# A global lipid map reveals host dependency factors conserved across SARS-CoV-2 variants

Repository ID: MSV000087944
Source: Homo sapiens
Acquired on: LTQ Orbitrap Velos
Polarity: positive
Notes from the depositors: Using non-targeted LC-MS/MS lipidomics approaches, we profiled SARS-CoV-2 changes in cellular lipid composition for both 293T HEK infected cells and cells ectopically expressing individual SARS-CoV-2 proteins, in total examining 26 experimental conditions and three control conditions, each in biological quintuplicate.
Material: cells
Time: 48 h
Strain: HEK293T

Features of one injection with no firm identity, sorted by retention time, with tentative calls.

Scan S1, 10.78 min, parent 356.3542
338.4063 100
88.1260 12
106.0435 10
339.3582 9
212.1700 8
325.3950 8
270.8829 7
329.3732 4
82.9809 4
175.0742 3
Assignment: Best ion formula, uncertain: C22H46NO2+. Some main peaks are unassigned, so the spectrum may be mixed.

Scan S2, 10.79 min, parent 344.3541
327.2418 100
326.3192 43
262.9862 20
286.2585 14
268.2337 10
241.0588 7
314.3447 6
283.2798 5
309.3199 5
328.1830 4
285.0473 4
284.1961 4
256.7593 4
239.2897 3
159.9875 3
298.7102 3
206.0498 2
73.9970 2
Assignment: Best ion formula, uncertain: C21H46NO2+. Some main peaks are unassigned, so the spectrum may be mixed.

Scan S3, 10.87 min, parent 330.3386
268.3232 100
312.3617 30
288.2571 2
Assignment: Best ion formula, uncertain: C20H44NO2+.

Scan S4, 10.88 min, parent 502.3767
133.0867 100
165.0920 68 C10H13O2+
291.2332 60
121.0655 43 C8H9O+
247.2069 38 C17H27O+
177.1130 23
359.2082 23 C18H31O7+
209.1180 20 C12H17O3+
264.2689 10
315.1801 7
272.2811 7
404.7455 6
361.7197 6
473.1816 6
486.7592 6
368.2362 6
122.9273 6
96.1259 6
486.3641 6
152.9951 5
Assignment: Tentatively CCCCCCCCCc1ccc(OCCOCCOCCOCCOCCOCCO)cc1 or a related isomer (C27H48O7, [M+NH4]+). Likely class: Benzene and substituted derivatives. Confidence 0.51.
Ranked candidates for C27H48O7 [M+NH4]+: CCCCCCCCCc1ccc(OCCOCCOCCOCCOCCOCCO)cc1, p=0.37; CCCCCCC(C)(C)c1ccc(OCCOCCOCCOCCOCCOCCO)cc1, p=0.29; CCC(C)CCC(CC)c1ccc(OCCOCCOCCOCCOCCOCCO)cc1, p=0.04; other, p=0.30

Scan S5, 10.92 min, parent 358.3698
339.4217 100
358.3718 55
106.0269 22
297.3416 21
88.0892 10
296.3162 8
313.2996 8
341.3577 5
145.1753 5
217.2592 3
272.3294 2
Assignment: Best ion formula, uncertain: C22H48NO2+.

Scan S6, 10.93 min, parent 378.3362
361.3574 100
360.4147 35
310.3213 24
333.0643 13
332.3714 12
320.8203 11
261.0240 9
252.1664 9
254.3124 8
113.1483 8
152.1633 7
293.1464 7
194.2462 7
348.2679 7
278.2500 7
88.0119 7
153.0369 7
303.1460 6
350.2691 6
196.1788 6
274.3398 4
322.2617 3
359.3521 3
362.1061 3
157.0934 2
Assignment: Best ion formula, uncertain: C22H45NNaO2+. This ion alone may not settle the call. Some main peaks are unassigned, so the spectrum may be mixed.

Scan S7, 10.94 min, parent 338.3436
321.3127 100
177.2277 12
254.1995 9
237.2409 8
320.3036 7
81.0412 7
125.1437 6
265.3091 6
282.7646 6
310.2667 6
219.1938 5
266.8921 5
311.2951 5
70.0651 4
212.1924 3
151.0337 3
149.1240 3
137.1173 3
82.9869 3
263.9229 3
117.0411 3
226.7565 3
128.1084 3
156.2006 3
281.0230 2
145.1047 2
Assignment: Best ion formula, uncertain: C22H44NO+. This scan alone may not settle the call.

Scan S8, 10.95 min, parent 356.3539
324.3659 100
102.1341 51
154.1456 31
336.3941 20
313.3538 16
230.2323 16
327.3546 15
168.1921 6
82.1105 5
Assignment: Ion formula C22H46NO2+; adduct and structure open. Some main peaks are unassigned, so the spectrum may be mixed.

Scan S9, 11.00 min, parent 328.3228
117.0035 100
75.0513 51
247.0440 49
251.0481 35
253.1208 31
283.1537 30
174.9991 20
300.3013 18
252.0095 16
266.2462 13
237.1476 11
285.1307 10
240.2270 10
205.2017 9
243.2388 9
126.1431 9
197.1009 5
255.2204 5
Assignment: Ion formula C20H42NO2+; adduct and structure open. Some main peaks are unassigned, so the spectrum may be mixed.

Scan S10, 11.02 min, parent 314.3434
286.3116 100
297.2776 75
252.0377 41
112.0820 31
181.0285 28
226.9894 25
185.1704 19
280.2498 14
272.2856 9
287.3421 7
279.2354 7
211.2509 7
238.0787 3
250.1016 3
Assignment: Best ion formula, uncertain: C20H44NO+. Some main peaks are unassigned, so the spectrum may be mixed.

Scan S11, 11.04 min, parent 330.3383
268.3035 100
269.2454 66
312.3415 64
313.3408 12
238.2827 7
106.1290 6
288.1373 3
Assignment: Best ion formula, uncertain: C20H44NO2+. Some main peaks are unassigned, so the spectrum may be mixed.

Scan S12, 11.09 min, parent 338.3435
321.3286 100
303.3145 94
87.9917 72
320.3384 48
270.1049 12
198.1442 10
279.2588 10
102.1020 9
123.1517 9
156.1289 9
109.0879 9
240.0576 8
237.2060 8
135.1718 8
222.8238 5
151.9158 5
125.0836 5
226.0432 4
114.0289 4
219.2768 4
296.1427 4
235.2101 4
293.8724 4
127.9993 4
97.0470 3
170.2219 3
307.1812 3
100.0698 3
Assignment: Best ion formula, uncertain: C22H44NO+. This scan alone may not settle the call. Some main peaks are unassigned, so the spectrum may be mixed.

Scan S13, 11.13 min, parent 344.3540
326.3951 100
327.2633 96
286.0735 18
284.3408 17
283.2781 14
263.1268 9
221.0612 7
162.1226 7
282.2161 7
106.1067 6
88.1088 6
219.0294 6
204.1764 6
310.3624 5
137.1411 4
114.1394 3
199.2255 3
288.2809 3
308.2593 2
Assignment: Best ion formula, uncertain: C21H46NO2+. Some main peaks are unassigned, so the spectrum may be mixed.

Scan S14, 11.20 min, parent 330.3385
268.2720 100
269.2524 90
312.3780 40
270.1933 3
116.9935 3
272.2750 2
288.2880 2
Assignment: Ion formula C20H44NO2+; adduct and structure open. This scan alone may not settle the call. Some main peaks are unassigned, so the spectrum may be mixed.

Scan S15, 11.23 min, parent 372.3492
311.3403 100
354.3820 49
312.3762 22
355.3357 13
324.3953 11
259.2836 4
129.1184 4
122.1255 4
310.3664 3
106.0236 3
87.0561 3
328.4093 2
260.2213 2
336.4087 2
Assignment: Ion formula C22H46NO3+; adduct and structure open. This scan alone may not settle the call.
